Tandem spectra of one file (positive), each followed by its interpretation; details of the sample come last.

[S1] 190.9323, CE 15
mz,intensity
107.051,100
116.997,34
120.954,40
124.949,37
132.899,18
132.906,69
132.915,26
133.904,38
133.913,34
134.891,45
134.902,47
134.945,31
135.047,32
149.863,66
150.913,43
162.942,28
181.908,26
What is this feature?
Likely inorganic or metal-containing ion. This scan alone may not settle the call. tR 1275 s.

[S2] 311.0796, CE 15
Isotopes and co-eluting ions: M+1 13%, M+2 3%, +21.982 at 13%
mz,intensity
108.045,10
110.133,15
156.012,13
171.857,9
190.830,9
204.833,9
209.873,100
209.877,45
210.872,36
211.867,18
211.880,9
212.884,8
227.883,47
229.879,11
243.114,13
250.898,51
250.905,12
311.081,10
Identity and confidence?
Tentative composition C12H15N4O4S+. This scan alone may not settle the call. Some main peaks are unassigned, so the spectrum may be mixed. tR 1288 s.

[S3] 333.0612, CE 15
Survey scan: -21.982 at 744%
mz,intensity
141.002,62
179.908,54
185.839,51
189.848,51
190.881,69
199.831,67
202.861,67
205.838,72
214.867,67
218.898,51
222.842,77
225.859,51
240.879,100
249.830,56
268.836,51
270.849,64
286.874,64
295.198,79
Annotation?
Tentative composition C12H14N4NaO4S+. This ion alone may not settle the call. Some main peaks are unassigned, so the spectrum may be mixed. tR 1289 s.

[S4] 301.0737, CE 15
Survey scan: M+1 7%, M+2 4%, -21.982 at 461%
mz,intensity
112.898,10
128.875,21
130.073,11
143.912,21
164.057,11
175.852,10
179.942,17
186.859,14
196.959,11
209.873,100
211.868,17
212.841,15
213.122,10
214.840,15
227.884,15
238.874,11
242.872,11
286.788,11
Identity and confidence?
The ion is C18H15NaOP+. This ion alone may not settle the call. Some main peaks are unassigned, so the spectrum may be mixed. tR 1291 s.

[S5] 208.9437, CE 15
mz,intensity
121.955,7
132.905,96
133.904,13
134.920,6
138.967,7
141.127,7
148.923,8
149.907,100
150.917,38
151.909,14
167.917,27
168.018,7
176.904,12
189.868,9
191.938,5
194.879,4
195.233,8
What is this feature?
Likely inorganic or metal-containing ion. The spectrum may be mixed. tR 1304 s.

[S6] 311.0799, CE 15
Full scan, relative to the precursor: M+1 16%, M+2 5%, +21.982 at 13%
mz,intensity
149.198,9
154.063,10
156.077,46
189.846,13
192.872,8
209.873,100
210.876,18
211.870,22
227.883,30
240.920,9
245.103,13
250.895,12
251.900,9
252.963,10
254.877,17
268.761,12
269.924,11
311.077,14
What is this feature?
Tentative composition C12H15N4O4S+. Some main peaks are unassigned, so the spectrum may be mixed. tR 1315 s.

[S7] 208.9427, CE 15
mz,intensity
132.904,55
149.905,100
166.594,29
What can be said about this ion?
Likely inorganic or metal-containing ion. The spectrum may be mixed. tR 1325 s.

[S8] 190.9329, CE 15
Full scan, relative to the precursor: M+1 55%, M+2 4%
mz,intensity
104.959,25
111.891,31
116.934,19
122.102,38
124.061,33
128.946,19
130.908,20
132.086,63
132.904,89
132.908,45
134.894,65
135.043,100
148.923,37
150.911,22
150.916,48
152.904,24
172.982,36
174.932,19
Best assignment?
Losses from the precursor: C2H2O to 148.923, C2H2O3 to 116.934. tR 1330 s.

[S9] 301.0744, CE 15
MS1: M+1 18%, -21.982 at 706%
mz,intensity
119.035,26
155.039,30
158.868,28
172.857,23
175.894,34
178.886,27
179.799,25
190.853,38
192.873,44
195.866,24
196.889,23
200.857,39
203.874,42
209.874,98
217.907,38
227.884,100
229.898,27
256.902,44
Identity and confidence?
The ion is C18H15NaOP+. This ion alone may not settle the call. Some main peaks are unassigned, so the spectrum may be mixed. tR 1347 s.

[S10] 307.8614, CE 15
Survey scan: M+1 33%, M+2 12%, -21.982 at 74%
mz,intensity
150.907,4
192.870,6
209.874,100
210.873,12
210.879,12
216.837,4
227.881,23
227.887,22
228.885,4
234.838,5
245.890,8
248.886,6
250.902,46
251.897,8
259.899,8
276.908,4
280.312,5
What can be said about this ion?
Likely inorganic or metal-containing ion. This scan alone may not settle the call. tR 1348 s.

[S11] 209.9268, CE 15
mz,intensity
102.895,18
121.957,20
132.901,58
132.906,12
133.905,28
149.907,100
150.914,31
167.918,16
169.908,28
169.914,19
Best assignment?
Likely inorganic or metal-containing ion. The spectrum may be mixed. tR 1354 s.

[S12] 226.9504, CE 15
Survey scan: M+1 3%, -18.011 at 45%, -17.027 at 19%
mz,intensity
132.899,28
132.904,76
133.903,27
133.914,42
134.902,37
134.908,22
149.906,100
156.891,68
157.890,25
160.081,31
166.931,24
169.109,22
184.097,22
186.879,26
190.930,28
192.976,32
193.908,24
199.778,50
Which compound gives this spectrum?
Losses from the precursor: 2 H2O to 190.930, C2H4O2 to 166.931. tR 1356 s.

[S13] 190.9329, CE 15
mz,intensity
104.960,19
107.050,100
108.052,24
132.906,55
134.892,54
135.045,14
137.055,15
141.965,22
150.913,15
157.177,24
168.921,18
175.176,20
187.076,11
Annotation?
Likely inorganic or metal-containing ion. This scan alone may not settle the call. tR 1367 s.

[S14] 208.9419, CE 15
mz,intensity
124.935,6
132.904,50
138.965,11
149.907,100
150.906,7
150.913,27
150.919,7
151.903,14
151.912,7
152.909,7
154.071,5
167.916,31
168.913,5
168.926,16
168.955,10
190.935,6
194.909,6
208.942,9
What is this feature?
Likely inorganic or metal-containing ion. The spectrum may be mixed. tR 1377 s.

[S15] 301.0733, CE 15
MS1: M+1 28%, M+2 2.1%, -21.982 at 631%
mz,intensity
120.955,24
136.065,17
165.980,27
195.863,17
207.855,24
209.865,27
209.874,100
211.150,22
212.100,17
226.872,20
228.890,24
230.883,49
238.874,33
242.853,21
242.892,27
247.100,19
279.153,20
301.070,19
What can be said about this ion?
Tentative composition C18H15NaOP+. This ion alone may not settle the call. Some main peaks are unassigned, so the spectrum may be mixed. tR 1385 s.

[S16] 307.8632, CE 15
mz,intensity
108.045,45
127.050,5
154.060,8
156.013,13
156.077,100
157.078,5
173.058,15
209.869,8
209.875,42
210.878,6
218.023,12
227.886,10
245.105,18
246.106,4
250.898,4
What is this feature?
Likely inorganic or metal-containing ion. This scan alone may not settle the call. The spectrum may be mixed. tR 1389 s.

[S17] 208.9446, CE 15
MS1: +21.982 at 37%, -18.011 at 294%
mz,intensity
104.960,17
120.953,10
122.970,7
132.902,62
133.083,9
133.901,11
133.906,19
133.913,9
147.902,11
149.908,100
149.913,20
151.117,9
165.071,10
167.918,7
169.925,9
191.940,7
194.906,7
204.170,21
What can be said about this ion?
Likely inorganic or metal-containing ion. This scan alone may not settle the call. tR 1394 s.

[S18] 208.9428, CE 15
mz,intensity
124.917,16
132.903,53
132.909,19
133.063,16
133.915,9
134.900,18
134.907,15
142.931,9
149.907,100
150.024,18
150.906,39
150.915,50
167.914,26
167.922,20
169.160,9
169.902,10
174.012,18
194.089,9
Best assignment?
Likely inorganic or metal-containing ion. This scan alone may not settle the call. The spectrum may be mixed. tR 1415 s.

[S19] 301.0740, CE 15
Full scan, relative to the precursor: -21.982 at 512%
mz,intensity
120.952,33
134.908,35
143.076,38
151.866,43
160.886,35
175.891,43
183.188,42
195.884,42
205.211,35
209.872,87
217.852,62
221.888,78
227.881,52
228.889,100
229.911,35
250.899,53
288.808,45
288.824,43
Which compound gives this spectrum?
The ion is C18H15NaOP+. This ion alone may not settle the call. Some main peaks are unassigned, so the spectrum may be mixed. tR 1420 s.

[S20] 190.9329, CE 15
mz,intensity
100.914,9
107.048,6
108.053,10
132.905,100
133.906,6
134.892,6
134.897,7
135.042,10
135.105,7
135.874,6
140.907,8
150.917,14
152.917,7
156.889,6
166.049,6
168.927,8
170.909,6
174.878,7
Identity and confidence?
Likely inorganic or metal-containing ion. This scan alone may not settle the call. tR 1423 s.

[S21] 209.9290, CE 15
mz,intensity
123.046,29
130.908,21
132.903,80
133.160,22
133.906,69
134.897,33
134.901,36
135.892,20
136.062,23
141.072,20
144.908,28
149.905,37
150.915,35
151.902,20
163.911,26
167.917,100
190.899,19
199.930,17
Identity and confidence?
Losses from the precursor: C2H5NO2 to 134.897. tR 1438 s.

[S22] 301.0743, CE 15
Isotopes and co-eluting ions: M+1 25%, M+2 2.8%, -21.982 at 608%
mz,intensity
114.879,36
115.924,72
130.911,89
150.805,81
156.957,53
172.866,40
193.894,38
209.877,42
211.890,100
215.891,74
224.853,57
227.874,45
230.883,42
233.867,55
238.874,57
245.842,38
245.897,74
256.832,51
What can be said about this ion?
The ion is C18H15NaOP+. This ion alone may not settle the call. Some main peaks are unassigned, so the spectrum may be mixed. tR 1442 s.

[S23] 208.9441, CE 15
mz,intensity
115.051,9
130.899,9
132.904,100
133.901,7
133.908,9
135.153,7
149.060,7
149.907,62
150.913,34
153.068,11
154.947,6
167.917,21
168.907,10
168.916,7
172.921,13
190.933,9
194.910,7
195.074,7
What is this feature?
Likely inorganic or metal-containing ion. The spectrum may be mixed. tR 1450 s.

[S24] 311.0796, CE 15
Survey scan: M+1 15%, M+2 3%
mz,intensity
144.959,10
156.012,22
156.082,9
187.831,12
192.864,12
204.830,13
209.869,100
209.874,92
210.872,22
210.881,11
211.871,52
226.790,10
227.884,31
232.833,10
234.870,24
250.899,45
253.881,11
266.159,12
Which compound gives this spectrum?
Tentative composition C12H15N4O4S+. Some main peaks are unassigned, so the spectrum may be mixed. tR 1455 s.

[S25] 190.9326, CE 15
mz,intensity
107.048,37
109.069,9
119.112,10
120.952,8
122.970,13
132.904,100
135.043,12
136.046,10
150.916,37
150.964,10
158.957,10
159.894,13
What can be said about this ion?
Likely inorganic or metal-containing ion. This scan alone may not settle the call. tR 1458 s.

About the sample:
Instrument: Waters SYNAPT G2-S
